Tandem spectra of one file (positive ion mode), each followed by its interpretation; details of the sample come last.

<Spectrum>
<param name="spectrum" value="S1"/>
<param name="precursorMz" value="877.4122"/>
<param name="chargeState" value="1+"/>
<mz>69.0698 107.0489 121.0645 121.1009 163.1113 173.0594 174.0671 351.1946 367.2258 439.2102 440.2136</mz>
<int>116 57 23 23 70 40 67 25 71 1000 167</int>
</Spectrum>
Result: C52H61O12+; most likely C26H30O6 as [2M+H]+. No structure assigned. This ion alone may not settle the call. Confidence 0.73. RT = 356 s.
Fragment ions: 439.2102: C26H31O6+; 367.2258: C24H31O3+; 173.0594: C11H9O2+; 163.1113: C11H15O+; 107.0489: C7H7O+; 69.0698: C5H9+

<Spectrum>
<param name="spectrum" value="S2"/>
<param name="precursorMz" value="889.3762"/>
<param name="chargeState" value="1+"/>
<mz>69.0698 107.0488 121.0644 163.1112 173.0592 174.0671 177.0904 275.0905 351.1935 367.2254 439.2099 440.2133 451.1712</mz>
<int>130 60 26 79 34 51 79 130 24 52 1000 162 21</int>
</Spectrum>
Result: Fragments with one fitting formula: 163.1112 C11H15O+, 107.0488 C7H7O+, 69.0698 C5H9+. RT = 359 s

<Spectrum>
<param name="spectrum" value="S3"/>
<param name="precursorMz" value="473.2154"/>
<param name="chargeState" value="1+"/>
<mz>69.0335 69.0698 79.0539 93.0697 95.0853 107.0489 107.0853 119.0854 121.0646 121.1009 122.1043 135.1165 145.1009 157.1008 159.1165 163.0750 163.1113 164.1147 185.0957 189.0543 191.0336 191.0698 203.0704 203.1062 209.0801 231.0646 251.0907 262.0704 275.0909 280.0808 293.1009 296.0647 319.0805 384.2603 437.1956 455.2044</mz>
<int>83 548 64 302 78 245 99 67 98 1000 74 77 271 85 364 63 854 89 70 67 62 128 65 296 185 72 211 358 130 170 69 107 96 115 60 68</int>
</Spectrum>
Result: C26H33O8+; most likely C26H32O8 as [M+H]+. No structure assigned. Confidence 0.76. RT = 364 s.
Fragment ions: 455.2044: C26H31O7+ (loss of H2O); 437.1956: C26H29O6+ (loss of 2 H2O); 319.0805: C16H15O7+; 293.1009: C15H17O6+; 275.0909: C15H15O5+; 251.0907: C13H15O5+; 231.0646: C13H11O4+; 209.0801: C11H13O4+; 203.1062: C13H15O2+; 203.0704: C12H11O3+; 191.0698: C11H11O3+; 191.0336: C10H7O4+; 189.0543: C11H9O3+; 185.0957: C13H13O+; 163.1113: C11H15O+; 163.0750: C10H11O2+; 159.1165: C12H15+; 157.1008: C12H13+; 145.1009: C11H13+; 135.1165: C10H15+; 121.0646: C8H9O+; 119.0854: C9H11+; 107.0853: C8H11+; 107.0489: C7H7O+; 95.0853: C7H11+; 93.0697: C7H9+; 79.0539: C6H7+; 69.0698: C5H9+; 69.0335: C4H5O+

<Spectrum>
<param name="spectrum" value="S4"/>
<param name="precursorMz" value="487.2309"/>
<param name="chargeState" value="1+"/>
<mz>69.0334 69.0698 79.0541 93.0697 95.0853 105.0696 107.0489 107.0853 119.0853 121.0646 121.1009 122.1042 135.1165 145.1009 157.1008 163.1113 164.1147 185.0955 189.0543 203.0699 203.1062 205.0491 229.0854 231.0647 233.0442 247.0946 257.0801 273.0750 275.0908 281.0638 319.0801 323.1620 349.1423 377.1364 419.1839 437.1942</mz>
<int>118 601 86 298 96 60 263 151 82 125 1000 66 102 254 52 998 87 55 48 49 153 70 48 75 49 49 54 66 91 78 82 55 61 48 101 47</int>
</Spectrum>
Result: C27H35O8+; most likely C27H34O8 as [M+H]+. No structure assigned. Confidence 0.77. RT = 365 s.
Fragment ions: 437.1942: C26H29O6+ (loss of CH6O2); 419.1839: C26H27O5+ (loss of CH8O3); 319.0801: C16H15O7+; 275.0908: C15H15O5+; 273.0750: C15H13O5+; 257.0801: C15H13O4+; 233.0442: C12H9O5+; 231.0647: C13H11O4+; 229.0854: C14H13O3+; 205.0491: C11H9O4+; 203.1062: C13H15O2+; 203.0699: C12H11O3+; 189.0543: C11H9O3+; 185.0955: C13H13O+; 163.1113: C11H15O+; 157.1008: C12H13+; 145.1009: C11H13+; 135.1165: C10H15+; 121.0646: C8H9O+; 119.0853: C9H11+; 107.0853: C8H11+; 107.0489: C7H7O+; 105.0696: C8H9+; 95.0853: C7H11+; 93.0697: C7H9+; 79.0541: C6H7+; 69.0698: C5H9+; 69.0334: C4H5O+

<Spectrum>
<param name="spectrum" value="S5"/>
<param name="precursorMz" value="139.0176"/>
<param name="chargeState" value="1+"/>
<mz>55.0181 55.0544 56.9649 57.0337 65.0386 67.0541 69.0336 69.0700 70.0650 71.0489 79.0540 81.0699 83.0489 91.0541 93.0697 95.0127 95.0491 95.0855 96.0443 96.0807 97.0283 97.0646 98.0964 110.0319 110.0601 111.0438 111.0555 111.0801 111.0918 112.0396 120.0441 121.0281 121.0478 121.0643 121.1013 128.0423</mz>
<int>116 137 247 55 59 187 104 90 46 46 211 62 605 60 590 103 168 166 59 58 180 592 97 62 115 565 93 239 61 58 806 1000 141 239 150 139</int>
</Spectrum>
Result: Probably not a sample metabolite as such: calcium adduct ion, CaC4H7N2O+. A better scan would help confirm this. Confidence 0.77. RT = 366 s

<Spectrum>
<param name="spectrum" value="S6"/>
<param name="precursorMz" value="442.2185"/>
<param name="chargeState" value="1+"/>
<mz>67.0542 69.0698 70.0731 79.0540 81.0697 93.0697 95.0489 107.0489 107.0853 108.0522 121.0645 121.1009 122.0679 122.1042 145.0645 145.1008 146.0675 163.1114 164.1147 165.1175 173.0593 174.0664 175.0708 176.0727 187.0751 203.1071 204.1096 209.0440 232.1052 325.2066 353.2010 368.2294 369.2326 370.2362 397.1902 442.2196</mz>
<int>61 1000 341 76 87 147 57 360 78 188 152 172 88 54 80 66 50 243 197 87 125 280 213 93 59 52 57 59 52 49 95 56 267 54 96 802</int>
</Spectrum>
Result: Best ion formula, uncertain: C23H33NNaO6+. This ion alone may not settle the call. Confidence 0.56. RT = 366 s.
Fragment ions: 442.2196: C23H33NNaO6+ precursor; 209.0440: C10H9O5+; 203.1071: C13H15O2+; 187.0751: C12H11O2+; 174.0664: C11H10O2+•; 173.0593: C11H9O2+; 163.1114: C11H15O+; 145.1008: C11H13+; 145.0645: C10H9O+; 121.0645: C8H9O+; 107.0853: C8H11+; 107.0489: C7H7O+; 95.0489: C6H7O+; 93.0697: C7H9+; 81.0697: C6H9+; 79.0540: C6H7+; 69.0698: C5H9+; 67.0542: C5H7+

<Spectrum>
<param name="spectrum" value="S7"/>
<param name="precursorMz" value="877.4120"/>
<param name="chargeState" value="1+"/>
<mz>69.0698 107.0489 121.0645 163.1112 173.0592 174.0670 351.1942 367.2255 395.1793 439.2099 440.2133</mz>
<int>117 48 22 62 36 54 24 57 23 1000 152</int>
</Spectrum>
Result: Possibly a dimer of the ion at 439.2099. Fragments with one fitting formula: 163.1112 C11H15O+, 69.0698 C5H9+. RT = 367 s

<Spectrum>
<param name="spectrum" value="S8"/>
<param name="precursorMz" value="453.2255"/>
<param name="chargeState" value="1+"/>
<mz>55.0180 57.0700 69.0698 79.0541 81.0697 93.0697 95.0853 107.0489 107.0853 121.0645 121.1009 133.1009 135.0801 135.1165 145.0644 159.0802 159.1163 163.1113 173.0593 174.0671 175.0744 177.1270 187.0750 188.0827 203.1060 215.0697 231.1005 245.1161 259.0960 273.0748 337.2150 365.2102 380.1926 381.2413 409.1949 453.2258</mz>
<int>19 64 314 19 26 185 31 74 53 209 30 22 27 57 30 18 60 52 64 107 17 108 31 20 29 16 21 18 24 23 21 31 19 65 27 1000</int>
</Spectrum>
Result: C27H33O6+; most likely C27H32O6 as [M+H]+. No structure assigned. Confidence 0.78. RT = 372 s.
Chance of each structure for C27H32O6 [M+H]+: CCCCCC=CC=CC=CC(=O)C1C(=O)OC2(C)C(=O)C=C3C=C(CC(C)O)OC=C3C12: 0.17; CCC(C)C=C(C)C=CC=CC(=O)C1C(=O)OC2(C)C(=O)C=C3C=C(CC(C)O)OC=C3C12 (in silico): 0.05; other: 0.78
Fragment ions: 453.2258: C27H33O6+ precursor; 381.2413: C25H33O3+ (loss of C2O3); 365.2102: C24H29O3+ (loss of C3H4O3); 337.2150: C23H29O2+; 273.0748: C15H13O5+; 259.0960: C15H15O4+; 245.1161: C15H17O3+; 231.1005: C14H15O3+; 215.0697: C13H11O3+; 203.1060: C13H15O2+; 187.0750: C12H11O2+; 177.1270: C12H17O+; 175.0744: C11H11O2+; 174.0671: C11H10O2+•; 173.0593: C11H9O2+; 163.1113: C11H15O+; 159.1163: C12H15+; 159.0802: C11H11O+; 145.0644: C10H9O+; 135.1165: C10H15+; 135.0801: C9H11O+; 133.1009: C10H13+; 121.0645: C8H9O+; 107.0853: C8H11+; 107.0489: C7H7O+; 95.0853: C7H11+; 93.0697: C7H9+; 81.0697: C6H9+; 79.0541: C6H7+; 69.0698: C5H9+; 57.0700: C4H9+; 55.0180: C3H3O+

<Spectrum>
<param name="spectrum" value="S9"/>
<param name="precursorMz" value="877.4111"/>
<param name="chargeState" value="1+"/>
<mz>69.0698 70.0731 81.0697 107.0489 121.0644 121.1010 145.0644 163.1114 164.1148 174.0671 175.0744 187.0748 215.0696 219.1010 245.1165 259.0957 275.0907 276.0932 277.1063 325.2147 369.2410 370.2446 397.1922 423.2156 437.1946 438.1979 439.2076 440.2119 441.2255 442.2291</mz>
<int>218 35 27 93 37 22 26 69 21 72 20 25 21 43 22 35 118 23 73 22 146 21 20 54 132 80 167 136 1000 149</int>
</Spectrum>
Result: Fragments with one fitting formula: 163.1114 C11H15O+, 107.0489 C7H7O+, 69.0698 C5H9+. RT = 379 s

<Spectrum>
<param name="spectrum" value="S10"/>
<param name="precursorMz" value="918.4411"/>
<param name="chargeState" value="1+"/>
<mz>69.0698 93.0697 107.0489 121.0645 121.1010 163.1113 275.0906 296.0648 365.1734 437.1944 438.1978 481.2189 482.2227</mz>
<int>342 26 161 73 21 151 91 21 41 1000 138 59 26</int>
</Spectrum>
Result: Fragments with one fitting formula: 163.1113 C11H15O+, 121.0645 C8H9O+, 107.0489 C7H7O+, 69.0698 C5H9+. RT = 380 s

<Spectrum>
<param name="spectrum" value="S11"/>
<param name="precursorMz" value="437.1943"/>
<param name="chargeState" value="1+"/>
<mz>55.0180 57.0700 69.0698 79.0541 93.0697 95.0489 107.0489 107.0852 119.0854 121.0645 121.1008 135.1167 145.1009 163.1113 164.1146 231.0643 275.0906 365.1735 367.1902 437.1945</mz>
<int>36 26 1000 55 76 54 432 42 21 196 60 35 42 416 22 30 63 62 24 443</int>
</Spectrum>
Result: Best ion formula, uncertain: C26H29O6+. Confidence 0.56. RT = 388 s.
Fragment ions: 437.1945: C26H29O6+ precursor; 365.1735: C23H25O4+ (loss of C3H4O2); 275.0906: C15H15O5+; 163.1113: C11H15O+; 145.1009: C11H13+; 121.0645: C8H9O+; 107.0852: C8H11+; 107.0489: C7H7O+; 95.0489: C6H7O+; 93.0697: C7H9+; 79.0541: C6H7+; 69.0698: C5H9+

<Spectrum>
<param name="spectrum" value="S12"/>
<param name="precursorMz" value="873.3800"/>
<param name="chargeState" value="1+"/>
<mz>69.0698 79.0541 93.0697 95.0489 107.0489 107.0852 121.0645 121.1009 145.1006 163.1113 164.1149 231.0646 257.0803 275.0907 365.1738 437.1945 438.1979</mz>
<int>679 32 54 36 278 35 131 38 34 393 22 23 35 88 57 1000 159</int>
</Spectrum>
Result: Possibly a dimer of the ion at 437.1945. Fragments with one fitting formula: 163.1113 C11H15O+, 121.0645 C8H9O+, 107.0489 C7H7O+, 93.0697 C7H9+, 69.0698 C5H9+. RT = 389 s

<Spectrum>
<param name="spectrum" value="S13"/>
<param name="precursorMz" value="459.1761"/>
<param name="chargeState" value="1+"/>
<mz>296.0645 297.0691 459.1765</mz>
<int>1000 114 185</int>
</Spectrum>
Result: C26H28NaO6+; most likely C26H28O6 as [M+Na]+. No structure assigned. Confidence 0.86. RT = 389 s.
Fragment ions: 459.1765: C26H28NaO6+ precursor; 296.0645: C15H13NaO5+•

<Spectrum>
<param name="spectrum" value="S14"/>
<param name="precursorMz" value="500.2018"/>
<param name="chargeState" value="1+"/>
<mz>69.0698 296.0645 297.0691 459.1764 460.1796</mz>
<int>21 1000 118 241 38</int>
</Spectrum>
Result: Best ion formula, uncertain: C28H31NNaO6+. This ion alone may not settle the call. Confidence 0.60. RT = 389 s.
Fragment ions: 459.1764: C26H28NaO6+ (loss of C2H3N); 296.0645: C15H13NaO5+•

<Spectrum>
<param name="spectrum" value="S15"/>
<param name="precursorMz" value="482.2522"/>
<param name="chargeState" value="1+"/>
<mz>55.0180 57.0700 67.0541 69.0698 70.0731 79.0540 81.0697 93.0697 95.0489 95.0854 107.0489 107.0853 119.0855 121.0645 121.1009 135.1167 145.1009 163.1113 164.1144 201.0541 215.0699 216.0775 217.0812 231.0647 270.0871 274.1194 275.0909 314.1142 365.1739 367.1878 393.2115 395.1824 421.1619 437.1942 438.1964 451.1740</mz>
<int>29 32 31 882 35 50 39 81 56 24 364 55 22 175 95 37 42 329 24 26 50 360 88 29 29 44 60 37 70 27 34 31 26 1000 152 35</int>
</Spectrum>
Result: Best ion formula, uncertain: C26H37NNaO6+. This ion alone may not settle the call. Confidence 0.64. RT = 390 s.
Fragment ions: 437.1942: C24H30NaO6+ (loss of C2H7N); 365.1739: C23H25O4+; 275.0909: C15H15O5+; 274.1194: C17H17NNaO+; 216.0775: C14H11NNa+; 215.0699: C13H11O3+; 163.1113: C11H15O+; 145.1009: C11H13+; 121.0645: C8H9O+; 107.0853: C8H11+; 107.0489: C7H7O+; 95.0489: C6H7O+; 93.0697: C7H9+; 79.0540: C6H7+; 69.0698: C5H9+

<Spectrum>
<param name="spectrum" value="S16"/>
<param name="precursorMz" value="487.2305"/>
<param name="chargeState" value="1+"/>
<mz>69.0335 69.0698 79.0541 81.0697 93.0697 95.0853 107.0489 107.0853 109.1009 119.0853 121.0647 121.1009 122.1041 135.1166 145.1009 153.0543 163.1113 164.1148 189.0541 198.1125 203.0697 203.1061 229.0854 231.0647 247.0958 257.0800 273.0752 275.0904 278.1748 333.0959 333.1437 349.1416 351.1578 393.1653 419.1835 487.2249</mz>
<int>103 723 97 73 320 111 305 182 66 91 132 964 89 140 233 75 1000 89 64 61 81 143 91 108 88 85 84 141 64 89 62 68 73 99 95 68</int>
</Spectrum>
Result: Best ion formula, uncertain: C27H35O8+. Confidence 0.79. RT = 391 s.
Fragment ions: 419.1835: C26H27O5+ (loss of CH8O3); 351.1578: C22H23O4+; 333.0959: C17H17O7+; 275.0904: C15H15O5+; 273.0752: C15H13O5+; 257.0800: C15H13O4+; 247.0958: C14H15O4+; 231.0647: C13H11O4+; 229.0854: C14H13O3+; 203.1061: C13H15O2+; 203.0697: C12H11O3+; 189.0541: C11H9O3+; 163.1113: C11H15O+; 153.0543: C8H9O3+; 145.1009: C11H13+; 135.1166: C10H15+; 121.0647: C8H9O+; 119.0853: C9H11+; 109.1009: C8H13+; 107.0853: C8H11+; 107.0489: C7H7O+; 95.0853: C7H11+; 93.0697: C7H9+; 81.0697: C6H9+; 79.0541: C6H7+; 69.0698: C5H9+; 69.0335: C4H5O+

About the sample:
Species: Alternaria
MS platform: Q Exactive
Study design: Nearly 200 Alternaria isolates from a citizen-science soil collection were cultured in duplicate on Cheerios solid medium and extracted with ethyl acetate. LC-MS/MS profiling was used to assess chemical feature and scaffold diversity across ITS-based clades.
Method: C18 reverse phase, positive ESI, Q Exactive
Time: 3 weeks
Material: fungal culture extract
Extract: ethyl acetate
Dataset: Chemical and Genetic Fungal Diversity
Keywords: LCMS, ALTERNARIA
Accession: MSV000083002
